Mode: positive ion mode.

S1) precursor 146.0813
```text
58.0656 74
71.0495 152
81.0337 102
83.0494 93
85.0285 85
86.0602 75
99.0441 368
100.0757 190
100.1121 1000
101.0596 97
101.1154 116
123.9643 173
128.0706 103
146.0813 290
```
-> Ion formula C6H12NO3+; adduct and structure open. RT = 3.0 min

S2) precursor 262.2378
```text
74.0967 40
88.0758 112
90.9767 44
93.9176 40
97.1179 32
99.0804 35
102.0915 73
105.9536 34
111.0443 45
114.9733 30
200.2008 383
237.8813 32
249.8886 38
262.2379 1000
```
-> Likely formula C14H31NO3 ([M+H]+, ion C14H32NO3+). (p = 0.89). RT = 3.0 min.
Candidates, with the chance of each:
2-[2-(2-hydroxyethoxy)ethyl-octylamino]ethanol, CCCCCCCCN(CCO)CCOCCO as [M+H]+, p=0.35
13-methoxytridecanoic acid, COCCCCCCCCCCCCC(=O)O as [M+NH4]+, p=0.06
2-[ethyl-[2-(2-hydroxyethoxy)octyl]amino]ethanol, CCCCCCC(CN(CC)CCO)OCCO as [M+H]+, p=0.04
something else, p=0.55

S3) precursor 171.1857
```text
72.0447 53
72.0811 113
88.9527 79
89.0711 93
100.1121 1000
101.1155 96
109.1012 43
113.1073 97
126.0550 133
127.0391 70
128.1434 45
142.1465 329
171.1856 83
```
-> Likely formula C10H22N2 ([M+H]+, ion C10H23N2+). (p = 0.90). RT = 3.0 min

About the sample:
Acquired on: Q Exactive
Study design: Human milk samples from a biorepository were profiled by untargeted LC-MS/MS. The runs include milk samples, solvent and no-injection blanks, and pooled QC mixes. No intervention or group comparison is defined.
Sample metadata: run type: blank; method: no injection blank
